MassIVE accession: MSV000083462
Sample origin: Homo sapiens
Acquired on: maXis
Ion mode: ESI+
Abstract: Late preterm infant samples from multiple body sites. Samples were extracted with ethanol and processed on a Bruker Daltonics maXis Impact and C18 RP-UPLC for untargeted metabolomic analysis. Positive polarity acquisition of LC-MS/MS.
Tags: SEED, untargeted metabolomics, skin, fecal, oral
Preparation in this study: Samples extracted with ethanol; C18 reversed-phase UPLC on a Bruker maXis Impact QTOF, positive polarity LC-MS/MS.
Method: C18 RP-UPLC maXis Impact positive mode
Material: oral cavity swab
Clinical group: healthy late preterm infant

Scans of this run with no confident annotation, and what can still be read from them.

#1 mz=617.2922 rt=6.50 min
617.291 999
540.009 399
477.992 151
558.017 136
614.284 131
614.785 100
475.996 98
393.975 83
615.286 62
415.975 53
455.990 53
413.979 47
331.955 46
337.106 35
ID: Ion formula probably C38H42NaO6+. Another ion of the same compound would help confirm this.

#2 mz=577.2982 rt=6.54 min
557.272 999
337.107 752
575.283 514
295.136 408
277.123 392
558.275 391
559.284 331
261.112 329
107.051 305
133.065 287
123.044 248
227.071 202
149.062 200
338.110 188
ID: Neutral losses: H2O to 559.284. Tentative formulas, best first: C38H41O5+ (96% of fragment height). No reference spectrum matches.

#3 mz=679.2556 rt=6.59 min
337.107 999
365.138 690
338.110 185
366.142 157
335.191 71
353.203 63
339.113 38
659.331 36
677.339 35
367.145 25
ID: Ion formula probably C38H40NaO10+. Another ion of the same compound would help confirm this. Confidence 0.59.

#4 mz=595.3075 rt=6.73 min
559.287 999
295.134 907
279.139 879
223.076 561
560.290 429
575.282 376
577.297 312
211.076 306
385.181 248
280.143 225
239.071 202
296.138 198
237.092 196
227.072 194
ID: Neutral losses: H2O to 577.297, 2 H2O to 559.287. Tentative formulas, best first: C26H47N2O13+ (100% of fragment height). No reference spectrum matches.

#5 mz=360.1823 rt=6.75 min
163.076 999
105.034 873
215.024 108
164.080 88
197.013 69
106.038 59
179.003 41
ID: Tentatively Di(propylene glycol) dibenzoate, CC(COCC(C)OC(=O)c1ccccc1)OC(=O)c1ccccc1 (C20H22O5, [M+NH4]+). Likely class: Benzene and substituted derivatives. Confidence 0.62.
Chance of each structure for C20H22O5 [M+NH4]+: Di(propylene glycol) dibenzoate, CC(COCC(C)OC(=O)c1ccccc1)OC(=O)c1ccccc1: 0.62; 2-(2-benzoyloxypropoxy)propyl benzoate, CC(COC(=O)c1ccccc1)OCC(C)OC(=O)c1ccccc1: 0.14; 2-(1-benzoyloxypropan-2-yloxy)propyl benzoate, CC(COC(=O)c1ccccc1)OC(C)COC(=O)c1ccccc1: 0.06; 3-(3-benzoyloxypropoxy)propyl benzoate, O=C(OCCCOCCCOC(=O)c1ccccc1)c1ccccc1: 0.04; something else: 0.14

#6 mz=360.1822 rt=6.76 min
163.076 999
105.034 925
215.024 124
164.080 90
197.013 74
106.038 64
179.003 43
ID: Tentatively Di(propylene glycol) dibenzoate, CC(COCC(C)OC(=O)c1ccccc1)OC(=O)c1ccccc1 (C20H22O5, [M+NH4]+). Confidence 0.62.
Chance of each structure for C20H22O5 [M+NH4]+: Di(propylene glycol) dibenzoate, CC(COCC(C)OC(=O)c1ccccc1)OC(=O)c1ccccc1: 0.62; 2-(2-benzoyloxypropoxy)propyl benzoate, CC(COC(=O)c1ccccc1)OCC(C)OC(=O)c1ccccc1: 0.14; 2-(1-benzoyloxypropan-2-yloxy)propyl benzoate, CC(COC(=O)c1ccccc1)OC(C)COC(=O)c1ccccc1: 0.06; 3-(3-benzoyloxypropoxy)propyl benzoate, O=C(OCCCOCCCOC(=O)c1ccccc1)c1ccccc1: 0.04; something else: 0.14

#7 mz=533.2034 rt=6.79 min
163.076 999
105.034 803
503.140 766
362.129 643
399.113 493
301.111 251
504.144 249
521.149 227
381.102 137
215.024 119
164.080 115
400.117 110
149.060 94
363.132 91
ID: Ion formula probably C26H26FN8O4+. This spectrum alone may not be enough to confirm it. Confidence 0.54.
Chance of each structure for C26H25FN8O4 [M+H]+: C#CCN(Cc1cc2c(=O)[nH]c(C)nc2cc1C)c1ccc(C(=O)NC(CCc2nn[nH]n2)C(=O)O)c(F)c1: 0.36; something else: 0.64

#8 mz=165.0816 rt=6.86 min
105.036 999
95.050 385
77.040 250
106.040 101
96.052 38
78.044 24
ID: Ion formula probably C10H11O2+. What was isolated is the M+2 isotope of that ion.

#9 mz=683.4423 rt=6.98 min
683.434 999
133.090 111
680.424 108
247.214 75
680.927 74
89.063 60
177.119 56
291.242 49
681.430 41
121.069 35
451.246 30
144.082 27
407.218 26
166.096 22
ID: Ion formula probably C35H64NaO11+. A better scan would help confirm this.

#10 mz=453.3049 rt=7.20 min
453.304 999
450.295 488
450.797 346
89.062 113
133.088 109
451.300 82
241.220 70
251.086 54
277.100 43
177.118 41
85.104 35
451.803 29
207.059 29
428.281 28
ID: Ion formula probably C22H45O9+. This spectrum alone may not be enough to confirm it. Some main peaks are unassigned, so the spectrum may be mixed.

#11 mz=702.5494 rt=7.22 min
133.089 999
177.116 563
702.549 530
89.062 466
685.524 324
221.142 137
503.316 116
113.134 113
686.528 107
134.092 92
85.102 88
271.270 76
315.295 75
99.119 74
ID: Neutral losses: NH3 to 685.524. Low-mass fragments fit 113.134 C8H17+, 89.062 C4H9O2+, 85.102 C6H13+. Formula: undetermined. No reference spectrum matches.

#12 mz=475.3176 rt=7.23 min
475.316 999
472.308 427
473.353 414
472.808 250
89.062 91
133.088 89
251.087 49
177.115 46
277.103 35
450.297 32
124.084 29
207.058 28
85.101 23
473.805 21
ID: Ion formula probably C27H43N2O5+. This spectrum alone may not be enough to confirm it.

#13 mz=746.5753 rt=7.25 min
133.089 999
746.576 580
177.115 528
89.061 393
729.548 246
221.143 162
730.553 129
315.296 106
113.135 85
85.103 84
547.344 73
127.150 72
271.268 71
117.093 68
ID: Neutral losses: NH3 to 729.548. Low-mass fragments fit 127.150 C9H19+, 89.061 C4H9O2+, 85.103 C6H13+. Formula: undetermined. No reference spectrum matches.

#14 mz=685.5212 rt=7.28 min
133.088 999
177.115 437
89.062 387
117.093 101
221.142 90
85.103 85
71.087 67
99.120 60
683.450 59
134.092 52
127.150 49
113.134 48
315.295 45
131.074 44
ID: Low-mass fragments fit 117.093 C6H13O2+, 89.062 C4H9O2+, 71.087 C5H11+. Formula: undetermined. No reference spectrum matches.

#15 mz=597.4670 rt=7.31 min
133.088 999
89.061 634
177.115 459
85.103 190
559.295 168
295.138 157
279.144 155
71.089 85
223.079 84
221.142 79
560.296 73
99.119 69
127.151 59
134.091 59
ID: Low-mass fragments fit 99.119 C7H15+, 89.061 C4H9O2+. Formula: undetermined. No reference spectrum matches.

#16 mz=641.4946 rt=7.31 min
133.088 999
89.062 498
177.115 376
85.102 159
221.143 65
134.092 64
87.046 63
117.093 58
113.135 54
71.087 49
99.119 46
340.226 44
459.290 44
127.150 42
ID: Low-mass fragments fit 89.062 C4H9O2+, 87.046 C4H7O2+, 85.102 C6H13+. Formula: undetermined. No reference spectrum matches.

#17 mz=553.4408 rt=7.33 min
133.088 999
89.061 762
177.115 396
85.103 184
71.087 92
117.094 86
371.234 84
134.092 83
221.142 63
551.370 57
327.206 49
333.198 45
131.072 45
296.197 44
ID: Ion formula probably C28H61N2O8+. Another ion of the same compound would help confirm this. Confidence 0.88.

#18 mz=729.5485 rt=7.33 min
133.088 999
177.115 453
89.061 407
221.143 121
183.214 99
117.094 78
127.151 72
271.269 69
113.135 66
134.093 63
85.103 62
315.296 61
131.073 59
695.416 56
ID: Low-mass fragments fit 89.061 C4H9O2+, 85.103 C6H13+. Formula: undetermined. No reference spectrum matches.

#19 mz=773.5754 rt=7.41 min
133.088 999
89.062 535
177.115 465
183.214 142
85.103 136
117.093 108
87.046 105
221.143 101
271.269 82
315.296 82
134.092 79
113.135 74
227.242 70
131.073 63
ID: Low-mass fragments fit 117.093 C6H13O2+, 85.103 C6H13+. Formula: undetermined. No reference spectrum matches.

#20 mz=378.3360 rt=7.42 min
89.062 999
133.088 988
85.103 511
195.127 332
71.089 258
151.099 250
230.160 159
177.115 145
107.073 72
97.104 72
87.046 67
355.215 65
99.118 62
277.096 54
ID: Low-mass fragments fit 99.118 C7H15+, 89.062 C4H9O2+, 87.046 C4H7O2+. Formula: undetermined. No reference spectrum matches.

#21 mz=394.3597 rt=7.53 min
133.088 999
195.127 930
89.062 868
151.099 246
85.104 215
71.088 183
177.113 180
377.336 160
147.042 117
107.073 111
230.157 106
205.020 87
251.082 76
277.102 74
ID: Neutral losses: NH3 to 377.336. Low-mass fragments fit 89.062 C4H9O2+. Formula: undetermined. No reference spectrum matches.

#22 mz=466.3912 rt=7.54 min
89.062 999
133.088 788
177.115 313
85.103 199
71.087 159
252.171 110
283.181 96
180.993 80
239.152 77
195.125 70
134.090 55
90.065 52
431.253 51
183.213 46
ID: Low-mass fragments fit 89.062 C4H9O2+, 85.103 C6H13+, 71.087 C5H11+. Formula: undetermined. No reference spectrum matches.

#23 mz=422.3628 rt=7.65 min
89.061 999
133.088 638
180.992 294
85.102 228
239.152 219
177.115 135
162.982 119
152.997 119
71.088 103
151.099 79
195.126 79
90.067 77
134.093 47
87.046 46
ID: Low-mass fragments fit 89.061 C4H9O2+, 85.102 C6H13+. Formula: undetermined. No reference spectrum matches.

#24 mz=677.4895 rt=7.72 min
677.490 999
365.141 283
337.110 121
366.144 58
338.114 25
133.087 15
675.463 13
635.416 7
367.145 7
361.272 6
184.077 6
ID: Ion formula probably C34H70NaO11+. Another ion of the same compound would help confirm this.

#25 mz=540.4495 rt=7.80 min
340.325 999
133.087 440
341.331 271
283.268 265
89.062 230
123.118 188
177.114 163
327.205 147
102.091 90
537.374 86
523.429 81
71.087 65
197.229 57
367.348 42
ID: Ion formula probably C28H62NO8+. A better scan would help confirm this.

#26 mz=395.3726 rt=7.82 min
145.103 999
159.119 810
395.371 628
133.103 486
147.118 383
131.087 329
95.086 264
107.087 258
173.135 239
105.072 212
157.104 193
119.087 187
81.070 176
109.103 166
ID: Ion formula probably C29H47+. A better scan would help confirm this.

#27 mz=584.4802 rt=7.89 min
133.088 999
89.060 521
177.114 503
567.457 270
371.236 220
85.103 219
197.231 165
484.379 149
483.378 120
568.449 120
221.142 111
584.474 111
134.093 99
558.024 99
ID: Neutral losses: NH3 to 567.457. Ion formula probably C30H66NO9+. A better scan would help confirm this. Confidence 0.57.

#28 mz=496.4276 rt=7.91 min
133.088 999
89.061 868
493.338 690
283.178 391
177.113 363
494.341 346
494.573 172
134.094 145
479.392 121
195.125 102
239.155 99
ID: Ion formula probably C26H58NO7+. A better scan would help confirm this. Confidence 0.84.

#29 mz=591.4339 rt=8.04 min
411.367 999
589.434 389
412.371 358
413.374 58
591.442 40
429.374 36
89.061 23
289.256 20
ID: Neutral losses: C6H12O6 to 411.367. Likely formula C35H58O7 ([M+H]+, ion C35H59O7+). A better scan would help confirm this. Confidence 0.77.
Chance of each structure for C35H58O7 [M+H]+: CCC(CCC(C)C1CCC2C3C(=O)C=C4CC(OC5OC(CO)C(O)C(O)C5O)CCC4(C)C3CCC12C)C(C)C: 0.34; something else: 0.66
